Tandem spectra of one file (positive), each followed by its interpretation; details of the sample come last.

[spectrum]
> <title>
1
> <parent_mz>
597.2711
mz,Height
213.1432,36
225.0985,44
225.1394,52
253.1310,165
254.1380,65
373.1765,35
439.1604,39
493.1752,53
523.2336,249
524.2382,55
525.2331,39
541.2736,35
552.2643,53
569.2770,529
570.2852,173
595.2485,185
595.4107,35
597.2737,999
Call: Tentative composition C34H37N4O6+. Retention 441 s.
Assigned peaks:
225.0985 C9H13N4O3+
225.1394 C15H17N2+
253.1310 C13H19NO4+•
254.1380 C13H20NO4+
373.1765 C20H25N2O5+
439.1604 C22H23N4O6+
493.1752 C30H25N2O5+
523.2336 C31H31N4O4+ (C3H6O2 lost)
569.2770 C33H37N4O5+ (CO lost)
597.2737 C34H37N4O6+ precursor

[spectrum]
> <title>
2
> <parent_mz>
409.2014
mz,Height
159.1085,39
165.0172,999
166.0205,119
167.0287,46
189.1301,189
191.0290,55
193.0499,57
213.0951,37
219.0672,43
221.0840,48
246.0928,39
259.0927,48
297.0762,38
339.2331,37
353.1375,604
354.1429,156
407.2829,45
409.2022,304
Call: Ion formula C25H29O5+; adduct and structure open. This scan alone may not settle the call. Retention 443 s.

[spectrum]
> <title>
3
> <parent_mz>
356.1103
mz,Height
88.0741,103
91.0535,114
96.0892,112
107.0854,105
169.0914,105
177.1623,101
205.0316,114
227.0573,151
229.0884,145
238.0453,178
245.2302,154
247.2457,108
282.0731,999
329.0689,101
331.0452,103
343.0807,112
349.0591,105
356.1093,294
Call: Tentatively CCOC(=O)C(C)Oc1ccc(Oc2ccc(C(F)(F)F)cn2)cc1 (C17H16F3NO4, [M+H]+). This scan alone may not settle the call. Retention 436 s.
Ranked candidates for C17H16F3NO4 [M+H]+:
CCOC(=O)C(C)Oc1ccc(Oc2ccc(C(F)(F)F)cn2)cc1 66%
other 34%
Assigned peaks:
91.0535 C7H7+
107.0854 C8H11+
205.0316 C8H7F2O4+
227.0573 C13H9NO3+•
238.0453 C9H9F3O4+•
356.1093 C17H17F3NO4+ precursor

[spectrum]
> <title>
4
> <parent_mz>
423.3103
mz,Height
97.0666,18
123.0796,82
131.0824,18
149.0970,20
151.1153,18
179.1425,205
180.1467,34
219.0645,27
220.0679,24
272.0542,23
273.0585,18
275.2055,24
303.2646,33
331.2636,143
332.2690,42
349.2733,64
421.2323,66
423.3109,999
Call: Likely formula C25H42O5 ([M+H]+, ion C25H43O5+). This scan alone may not settle the call. Retention 449 s.
Ranked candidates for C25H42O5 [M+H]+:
CC(=O)OCC(CO)OC(=O)CC(C)CCC1(C)C(C)CCC2(C)C(C)=CCCC21 22%
COC1CC2C(C)(CCC(OC(C)=O)C2(C)C)C(CCC(C)CCOC(C)=O)=C1C 3%
other 75%
Assigned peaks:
123.0796 C8H11O+
149.0970 C10H13O+
179.1425 C12H19O+
331.2636 C22H35O2+ (C3H8O3 lost)
349.2733 C22H37O3+ (C3H6O2 lost)
423.3109 C25H43O5+ precursor

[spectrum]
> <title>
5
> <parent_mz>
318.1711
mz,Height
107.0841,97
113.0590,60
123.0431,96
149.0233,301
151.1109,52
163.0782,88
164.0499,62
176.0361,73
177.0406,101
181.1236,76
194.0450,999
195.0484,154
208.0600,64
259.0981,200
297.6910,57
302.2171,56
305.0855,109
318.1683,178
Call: Tentative composition C18H24NO4+. Retention 429 s.
Assigned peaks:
113.0590 C6H9O2+
149.0233 C8H5O3+
151.1109 C10H15O+
194.0450 C9H8NO4+
208.0600 C10H10NO4+
318.1683 C18H24NO4+ precursor

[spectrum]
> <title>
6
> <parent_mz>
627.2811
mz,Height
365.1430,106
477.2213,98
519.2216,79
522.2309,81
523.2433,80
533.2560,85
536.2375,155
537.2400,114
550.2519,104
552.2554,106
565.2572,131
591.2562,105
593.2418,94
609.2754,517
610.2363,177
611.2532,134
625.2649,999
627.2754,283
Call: Tentative composition C35H39N4O7+. This scan alone may not settle the call. Retention 442 s.

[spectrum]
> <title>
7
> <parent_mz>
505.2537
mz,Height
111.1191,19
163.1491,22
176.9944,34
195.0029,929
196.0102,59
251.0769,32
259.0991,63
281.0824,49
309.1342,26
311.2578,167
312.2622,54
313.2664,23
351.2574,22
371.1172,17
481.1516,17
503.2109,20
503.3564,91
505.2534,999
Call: Likely formula C22H43O9P ([M+Na]+, ion C22H43NaO9P+). Class: Glycerophospholipids. Retention 430 s.
Assigned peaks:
195.0029 C3H9NaO6P+
311.2578 C19H35O3+
505.2534 C22H43NaO9P+ precursor

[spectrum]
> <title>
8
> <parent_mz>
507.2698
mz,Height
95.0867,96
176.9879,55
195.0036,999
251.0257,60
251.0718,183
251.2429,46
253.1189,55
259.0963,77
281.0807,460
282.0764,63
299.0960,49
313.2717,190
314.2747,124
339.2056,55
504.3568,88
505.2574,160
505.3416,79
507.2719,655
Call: A weak lead: LPG 16:0, C22H45O9P, [M+Na]+. Another ion of the same compound would help confirm this. Retention 445 s.
Assigned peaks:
195.0036 C3H9NaO6P+
339.2056 C17H33NaO3P+
507.2719 C22H45NaO9P+ precursor

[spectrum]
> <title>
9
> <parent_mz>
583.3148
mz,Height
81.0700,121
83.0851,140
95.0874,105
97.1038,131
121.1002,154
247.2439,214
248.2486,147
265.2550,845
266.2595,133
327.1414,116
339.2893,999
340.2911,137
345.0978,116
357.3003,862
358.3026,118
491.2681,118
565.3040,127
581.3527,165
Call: A weak lead: SQMG 18:1, C27H50O11S, [M+H]+. Retention 449 s.

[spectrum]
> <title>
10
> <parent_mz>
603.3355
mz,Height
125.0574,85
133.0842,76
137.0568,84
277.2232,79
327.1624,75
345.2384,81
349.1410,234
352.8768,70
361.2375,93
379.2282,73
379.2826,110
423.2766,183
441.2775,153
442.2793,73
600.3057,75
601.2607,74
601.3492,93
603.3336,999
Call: Tentative composition C28H52NaO12+. This scan alone may not settle the call. Retention 448 s.

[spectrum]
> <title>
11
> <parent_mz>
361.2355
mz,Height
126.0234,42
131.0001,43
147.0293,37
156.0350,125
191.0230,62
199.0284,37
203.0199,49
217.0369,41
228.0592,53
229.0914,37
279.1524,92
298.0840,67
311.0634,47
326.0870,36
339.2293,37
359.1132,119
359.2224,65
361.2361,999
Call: Tentative composition C20H34NaO4+. This scan alone may not settle the call. Retention 428 s.

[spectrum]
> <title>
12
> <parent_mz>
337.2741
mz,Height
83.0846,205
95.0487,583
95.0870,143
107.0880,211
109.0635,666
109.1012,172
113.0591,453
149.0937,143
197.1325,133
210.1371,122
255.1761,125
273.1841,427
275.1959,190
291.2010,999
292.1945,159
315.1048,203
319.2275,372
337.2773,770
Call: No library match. No confident formula. Fragments with one fitting formula: 109.1012 C8H13+. Retention 426 s.

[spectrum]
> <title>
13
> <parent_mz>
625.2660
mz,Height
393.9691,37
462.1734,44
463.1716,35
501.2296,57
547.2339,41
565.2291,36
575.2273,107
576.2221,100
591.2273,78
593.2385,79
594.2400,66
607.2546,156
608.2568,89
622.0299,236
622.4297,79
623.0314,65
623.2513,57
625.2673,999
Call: Tentative composition C35H37N4O7+. Retention 434 s.

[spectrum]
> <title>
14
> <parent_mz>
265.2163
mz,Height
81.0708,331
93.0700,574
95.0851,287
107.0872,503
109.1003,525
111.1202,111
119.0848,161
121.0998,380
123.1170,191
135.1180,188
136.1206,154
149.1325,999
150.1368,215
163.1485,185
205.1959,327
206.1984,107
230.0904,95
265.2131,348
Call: Tentative composition C17H29O2+. This scan alone may not settle the call. Retention 430 s.
Ranked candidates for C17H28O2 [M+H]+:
3,7,11-Trimethyl-2,6,10-dodecatrienyl acetate, CC(=O)OCC=C(C)CCC=C(C)CCC=C(C)C 27%
other 73%
Assigned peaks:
81.0708 C6H9+
93.0700 C7H9+
95.0851 C7H11+
109.1003 C8H13+
119.0848 C9H11+
123.1170 C9H15+
149.1325 C11H17+
163.1485 C12H19+
205.1959 C15H25+ (C2H4O2 lost)

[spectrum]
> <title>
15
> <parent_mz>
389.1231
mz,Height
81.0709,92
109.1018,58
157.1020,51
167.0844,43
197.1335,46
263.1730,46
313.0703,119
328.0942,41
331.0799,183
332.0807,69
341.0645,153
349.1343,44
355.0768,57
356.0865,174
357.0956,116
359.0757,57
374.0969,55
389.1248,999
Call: Ion formula C20H21O8+; adduct and structure open. Retention 436 s.

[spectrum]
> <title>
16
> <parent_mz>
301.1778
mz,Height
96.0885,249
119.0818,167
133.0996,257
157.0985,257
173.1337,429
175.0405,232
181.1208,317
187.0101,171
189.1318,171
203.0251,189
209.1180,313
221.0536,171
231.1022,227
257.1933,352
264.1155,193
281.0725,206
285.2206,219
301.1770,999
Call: Tentative composition C17H26NaO3+. This scan alone may not settle the call. Some main peaks are unassigned, so the spectrum may be mixed. Retention 441 s.

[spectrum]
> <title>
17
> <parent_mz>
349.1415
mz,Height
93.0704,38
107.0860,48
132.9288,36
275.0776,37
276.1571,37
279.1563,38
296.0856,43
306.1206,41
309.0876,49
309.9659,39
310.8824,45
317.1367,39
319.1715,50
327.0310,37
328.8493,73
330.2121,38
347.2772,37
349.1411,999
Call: Tentative composition C20H22NaO4+. This scan alone may not settle the call. Retention 437 s.

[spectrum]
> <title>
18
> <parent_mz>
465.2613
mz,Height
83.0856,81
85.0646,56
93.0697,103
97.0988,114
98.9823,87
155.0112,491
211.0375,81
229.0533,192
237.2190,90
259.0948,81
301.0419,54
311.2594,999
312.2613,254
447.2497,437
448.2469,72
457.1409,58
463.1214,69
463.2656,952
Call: A weak lead: LPG 16:1, C22H43O9P, [M+H-H2O]+. Retention 430 s.
Assigned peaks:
83.0856 C6H11+
85.0646 C5H9O+
93.0697 C7H9+
155.0112 C3H8O5P+
211.0375 C6H12O6P+
259.0948 C8H20O7P+
311.2594 C19H35O3+
447.2497 C22H40O7P+ (H2O lost)

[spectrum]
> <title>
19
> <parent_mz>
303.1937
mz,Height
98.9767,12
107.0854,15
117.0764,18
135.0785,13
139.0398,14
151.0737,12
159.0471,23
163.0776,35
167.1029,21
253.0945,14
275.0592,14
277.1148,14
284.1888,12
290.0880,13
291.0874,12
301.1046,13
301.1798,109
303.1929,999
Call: Tentative composition C17H28NaO3+. This scan alone may not settle the call. Retention 439 s.

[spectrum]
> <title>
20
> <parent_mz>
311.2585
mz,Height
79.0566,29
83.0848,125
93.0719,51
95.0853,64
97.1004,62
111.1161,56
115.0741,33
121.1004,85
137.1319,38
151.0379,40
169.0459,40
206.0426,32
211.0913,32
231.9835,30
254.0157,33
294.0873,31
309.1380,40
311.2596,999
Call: Ion formula C19H35O3+; adduct and structure open. Retention 429 s.

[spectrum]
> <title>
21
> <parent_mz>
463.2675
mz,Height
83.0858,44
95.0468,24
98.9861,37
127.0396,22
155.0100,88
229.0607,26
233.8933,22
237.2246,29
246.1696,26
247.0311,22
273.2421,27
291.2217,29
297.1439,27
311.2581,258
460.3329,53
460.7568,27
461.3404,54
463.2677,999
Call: Tentative composition C24H40NaO7+. This scan alone may not settle the call. Retention 432 s.
Assigned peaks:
83.0858 C6H11+
95.0468 C4H8NaO+
127.0396 C6H7O3+
273.2421 C16H33O3+
311.2581 C19H35O3+
463.2677 C24H40NaO7+ precursor

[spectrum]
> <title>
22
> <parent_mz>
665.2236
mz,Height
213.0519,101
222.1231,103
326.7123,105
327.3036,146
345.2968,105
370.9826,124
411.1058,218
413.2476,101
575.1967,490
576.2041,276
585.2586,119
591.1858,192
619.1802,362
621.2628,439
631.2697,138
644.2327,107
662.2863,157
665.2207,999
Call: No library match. No confident formula. Mass differences fit C2H6O to 619.1802, HPO3 to 585.2586. Retention 449 s.

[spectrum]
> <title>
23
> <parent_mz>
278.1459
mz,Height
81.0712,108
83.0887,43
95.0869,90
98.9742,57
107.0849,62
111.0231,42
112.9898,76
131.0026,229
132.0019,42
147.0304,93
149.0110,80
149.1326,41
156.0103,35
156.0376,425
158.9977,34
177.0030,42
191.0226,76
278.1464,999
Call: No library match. No confident formula. Retention 438 s.

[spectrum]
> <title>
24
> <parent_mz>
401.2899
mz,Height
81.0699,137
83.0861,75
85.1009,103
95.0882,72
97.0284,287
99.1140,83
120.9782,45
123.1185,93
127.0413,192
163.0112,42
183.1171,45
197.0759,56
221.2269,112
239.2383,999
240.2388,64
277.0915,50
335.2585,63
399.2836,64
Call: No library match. No confident formula. Mass differences fit C6H12O6 to 221.2269. Fragments with one fitting formula: 97.0284 C5H5O2+, 85.1009 C6H13+, 83.0861 C6H11+, 81.0699 C6H9+. Retention 447 s.

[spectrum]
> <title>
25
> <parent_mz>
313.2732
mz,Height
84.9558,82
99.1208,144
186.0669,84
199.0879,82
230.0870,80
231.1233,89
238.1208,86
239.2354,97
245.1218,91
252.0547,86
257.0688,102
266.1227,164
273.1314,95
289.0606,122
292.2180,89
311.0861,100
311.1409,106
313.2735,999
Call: Tentative composition C19H37O3+. This scan alone may not settle the call. Retention 444 s.

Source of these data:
Organism or sample type: Citrus sinensis
Acquired on: maXis 4G
Preparation in this study: Leaves extracted with ethanol; LC-MS on a maXis 4G QTOF mass spectrometer.
Study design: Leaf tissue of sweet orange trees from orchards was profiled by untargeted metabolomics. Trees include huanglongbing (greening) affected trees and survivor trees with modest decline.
Sample metadata: material: leaf; extract: ethanol; method: maXis 4G LC-MS
Data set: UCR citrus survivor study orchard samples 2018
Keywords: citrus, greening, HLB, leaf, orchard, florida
